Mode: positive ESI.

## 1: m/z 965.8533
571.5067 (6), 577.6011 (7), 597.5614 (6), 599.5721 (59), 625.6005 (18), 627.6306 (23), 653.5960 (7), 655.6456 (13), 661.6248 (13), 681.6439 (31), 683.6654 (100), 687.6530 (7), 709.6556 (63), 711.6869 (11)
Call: Tentative composition C61H114NaO6+. A better scan would help confirm this. Retention 29.5 min.

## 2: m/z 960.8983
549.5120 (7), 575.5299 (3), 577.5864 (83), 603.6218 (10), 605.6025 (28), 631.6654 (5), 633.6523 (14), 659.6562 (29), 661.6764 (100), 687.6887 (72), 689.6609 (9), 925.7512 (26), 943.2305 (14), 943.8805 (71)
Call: Tentative composition C61H118NO6+. Retention 29.5 min.

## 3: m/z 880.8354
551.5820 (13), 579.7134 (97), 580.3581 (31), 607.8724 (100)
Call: Tentative composition C55H110NO6+. Some main peaks are unassigned, so the spectrum may be mixed. Retention 29.1 min.

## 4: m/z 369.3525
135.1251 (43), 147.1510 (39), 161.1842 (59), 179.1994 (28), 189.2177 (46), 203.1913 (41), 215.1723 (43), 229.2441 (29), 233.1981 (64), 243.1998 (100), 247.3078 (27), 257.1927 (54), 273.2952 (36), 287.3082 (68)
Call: Composition C27H45+; not identified further. A better scan would help confirm this. Some main peaks are unassigned, so the spectrum may be mixed. Retention 29.2 min.

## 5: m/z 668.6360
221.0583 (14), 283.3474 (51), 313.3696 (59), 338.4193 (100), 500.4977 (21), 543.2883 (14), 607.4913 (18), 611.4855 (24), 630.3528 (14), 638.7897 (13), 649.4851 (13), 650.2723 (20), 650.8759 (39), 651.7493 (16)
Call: Tentative composition C45H82NO2+. A better scan would help confirm this. Retention 29.2 min.

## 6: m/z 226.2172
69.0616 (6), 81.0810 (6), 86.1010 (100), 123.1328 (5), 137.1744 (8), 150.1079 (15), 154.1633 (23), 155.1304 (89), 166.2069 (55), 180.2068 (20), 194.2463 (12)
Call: Tentative composition C14H28NO+. A better scan would help confirm this. Some main peaks are unassigned, so the spectrum may be mixed. Retention 29.4 min.

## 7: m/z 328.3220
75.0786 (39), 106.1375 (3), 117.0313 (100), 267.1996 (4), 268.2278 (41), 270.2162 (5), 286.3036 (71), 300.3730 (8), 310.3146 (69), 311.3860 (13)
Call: Tentative composition C20H42NO2+. Some main peaks are unassigned, so the spectrum may be mixed. Retention 29.3 min.

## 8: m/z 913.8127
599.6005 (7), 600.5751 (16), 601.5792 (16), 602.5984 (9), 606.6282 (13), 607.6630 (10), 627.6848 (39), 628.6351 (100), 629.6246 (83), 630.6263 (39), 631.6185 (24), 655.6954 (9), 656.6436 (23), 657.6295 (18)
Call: Tentative composition C57H108NaO6+. The selected precursor is its M+2 isotope peak. Retention 29.2 min.

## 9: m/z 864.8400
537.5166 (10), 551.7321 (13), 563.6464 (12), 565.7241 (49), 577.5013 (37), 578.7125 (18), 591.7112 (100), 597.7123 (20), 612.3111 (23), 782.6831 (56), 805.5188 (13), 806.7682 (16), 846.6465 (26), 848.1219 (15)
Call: Composition C55H110NO5+; not identified further. A better scan would help confirm this. Retention 29.4 min.

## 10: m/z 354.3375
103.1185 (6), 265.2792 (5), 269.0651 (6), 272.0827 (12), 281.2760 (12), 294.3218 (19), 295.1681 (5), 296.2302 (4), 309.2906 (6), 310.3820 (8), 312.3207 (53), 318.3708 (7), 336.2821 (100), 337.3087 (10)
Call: Tentative composition C22H44NO2+. Some main peaks are unassigned, so the spectrum may be mixed. Retention 29.9 min.

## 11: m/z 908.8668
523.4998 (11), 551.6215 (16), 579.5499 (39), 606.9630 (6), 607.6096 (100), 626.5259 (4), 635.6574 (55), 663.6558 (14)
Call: Composition C57H114NO6+; not identified further. A better scan would help confirm this. Retention 29.6 min.

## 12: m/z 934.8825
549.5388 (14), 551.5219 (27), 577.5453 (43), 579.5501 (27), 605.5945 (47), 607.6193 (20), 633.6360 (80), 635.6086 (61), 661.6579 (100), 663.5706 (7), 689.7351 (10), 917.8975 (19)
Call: Tentative composition C59H116NO6+. Retention 29.5 min.

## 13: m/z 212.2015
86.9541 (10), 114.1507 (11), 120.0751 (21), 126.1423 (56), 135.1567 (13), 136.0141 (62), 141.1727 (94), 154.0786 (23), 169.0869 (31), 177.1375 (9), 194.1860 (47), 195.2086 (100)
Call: Tentative composition C13H26NO+. Some main peaks are unassigned, so the spectrum may be mixed. Retention 29.6 min.

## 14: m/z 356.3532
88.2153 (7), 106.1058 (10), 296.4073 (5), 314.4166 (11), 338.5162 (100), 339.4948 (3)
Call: Composition C22H46NO2+; not identified further. A better scan would help confirm this. Some main peaks are unassigned, so the spectrum may be mixed. Retention 29.5 min.

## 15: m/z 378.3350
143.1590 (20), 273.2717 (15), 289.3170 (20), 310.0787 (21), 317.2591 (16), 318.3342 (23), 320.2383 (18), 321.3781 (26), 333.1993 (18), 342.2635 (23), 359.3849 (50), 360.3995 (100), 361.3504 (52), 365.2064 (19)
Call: Tentative composition C22H45NNaO2+. Another ion of the same compound would help confirm this. Some main peaks are unassigned, so the spectrum may be mixed. Retention 29.6 min.

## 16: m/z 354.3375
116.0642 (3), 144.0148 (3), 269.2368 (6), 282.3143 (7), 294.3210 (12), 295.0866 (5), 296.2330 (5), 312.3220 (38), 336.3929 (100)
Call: Tentative composition C22H44NO2+. A better scan would help confirm this. Some main peaks are unassigned, so the spectrum may be mixed. Retention 29.3 min.

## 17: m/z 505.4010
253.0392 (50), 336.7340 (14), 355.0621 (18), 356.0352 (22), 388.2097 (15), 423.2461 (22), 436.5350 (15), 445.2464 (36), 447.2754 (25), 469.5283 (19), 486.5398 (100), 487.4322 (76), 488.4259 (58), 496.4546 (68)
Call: Tentative composition C30H53N2O4+. A better scan would help confirm this. Some main peaks are unassigned, so the spectrum may be mixed. Retention 29.3 min.

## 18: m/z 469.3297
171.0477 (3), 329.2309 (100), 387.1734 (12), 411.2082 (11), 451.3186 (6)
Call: Tentative composition C28H46NaO4+. A better scan would help confirm this. Some main peaks are unassigned, so the spectrum may be mixed. Retention 29.9 min.

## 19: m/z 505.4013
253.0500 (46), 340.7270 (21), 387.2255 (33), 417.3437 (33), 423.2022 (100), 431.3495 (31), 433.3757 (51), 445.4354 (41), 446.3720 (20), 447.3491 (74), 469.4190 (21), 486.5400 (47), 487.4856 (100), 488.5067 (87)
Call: Tentative composition C30H53N2O4+. A better scan would help confirm this. Some main peaks are unassigned, so the spectrum may be mixed. Retention 29.6 min.

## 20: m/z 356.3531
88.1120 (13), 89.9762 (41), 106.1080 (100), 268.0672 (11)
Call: Composition C22H46NO2+; not identified further. Retention 29.4 min.

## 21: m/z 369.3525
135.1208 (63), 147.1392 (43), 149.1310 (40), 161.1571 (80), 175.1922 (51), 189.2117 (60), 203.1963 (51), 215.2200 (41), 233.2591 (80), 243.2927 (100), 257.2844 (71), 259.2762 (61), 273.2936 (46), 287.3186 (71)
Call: Composition C27H45+; not identified further. A better scan would help confirm this. Some main peaks are unassigned, so the spectrum may be mixed. Retention 29.7 min.

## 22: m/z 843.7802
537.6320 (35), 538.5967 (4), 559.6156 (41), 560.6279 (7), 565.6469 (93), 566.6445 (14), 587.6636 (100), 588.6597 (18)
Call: Tentative composition C53H104NaO5+. Another ion of the same compound would help confirm this. Retention 29.5 min.

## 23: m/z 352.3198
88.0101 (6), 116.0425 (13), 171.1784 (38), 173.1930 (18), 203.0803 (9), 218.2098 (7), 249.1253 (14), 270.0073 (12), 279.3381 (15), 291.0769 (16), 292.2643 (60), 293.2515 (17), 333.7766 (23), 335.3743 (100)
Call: Tentative composition C20H43NNaO2+. Another ion of the same compound would help confirm this. Some main peaks are unassigned, so the spectrum may be mixed. Retention 29.7 min.

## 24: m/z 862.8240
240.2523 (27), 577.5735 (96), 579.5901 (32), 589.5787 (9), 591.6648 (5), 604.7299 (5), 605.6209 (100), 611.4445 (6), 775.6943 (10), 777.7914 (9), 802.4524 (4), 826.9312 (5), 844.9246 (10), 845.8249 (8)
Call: Tentative composition C55H108NO5+. A better scan would help confirm this. Retention 29.3 min.

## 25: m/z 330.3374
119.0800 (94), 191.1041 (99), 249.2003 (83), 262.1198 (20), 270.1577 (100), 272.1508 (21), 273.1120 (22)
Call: Tentative composition C20H44NO2+. Some main peaks are unassigned, so the spectrum may be mixed. Retention 29.4 min.

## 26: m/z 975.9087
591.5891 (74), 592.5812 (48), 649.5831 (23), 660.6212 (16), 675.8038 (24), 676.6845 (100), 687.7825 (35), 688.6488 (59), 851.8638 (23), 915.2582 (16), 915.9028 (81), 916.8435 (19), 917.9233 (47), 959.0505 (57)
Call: Tentative composition C61H119N2O6+. Another ion of the same compound would help confirm this. Retention 29.6 min.

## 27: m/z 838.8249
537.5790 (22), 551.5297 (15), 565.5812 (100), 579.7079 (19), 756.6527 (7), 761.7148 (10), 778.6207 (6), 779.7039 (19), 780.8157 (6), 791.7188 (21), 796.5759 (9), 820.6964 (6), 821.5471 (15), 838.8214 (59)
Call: Tentative composition C53H108NO5+. Retention 29.5 min.

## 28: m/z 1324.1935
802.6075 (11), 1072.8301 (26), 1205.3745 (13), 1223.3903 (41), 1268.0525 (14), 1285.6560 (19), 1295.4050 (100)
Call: Composition C90H156NaO4+; not identified further. Another ion of the same compound would help confirm this. Some main peaks are unassigned, so the spectrum may be mixed. Retention 29.1 min.

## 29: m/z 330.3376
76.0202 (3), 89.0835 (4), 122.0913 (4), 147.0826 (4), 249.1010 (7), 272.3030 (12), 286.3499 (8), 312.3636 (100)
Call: Tentative composition C20H44NO2+. Some main peaks are unassigned, so the spectrum may be mixed. Retention 29.8 min.

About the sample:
Sample origin: Homo sapiens
MS platform: LTQ Orbitrap Velos
Preparation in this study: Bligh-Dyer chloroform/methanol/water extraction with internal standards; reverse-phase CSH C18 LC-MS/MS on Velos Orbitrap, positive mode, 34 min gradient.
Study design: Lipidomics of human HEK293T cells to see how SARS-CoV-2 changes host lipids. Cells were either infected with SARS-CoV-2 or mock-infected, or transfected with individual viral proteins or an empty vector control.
Treatment: viral protein NSP11 plasmid
Material: cells
Strain: HEK293T
Time: 48 h
Study: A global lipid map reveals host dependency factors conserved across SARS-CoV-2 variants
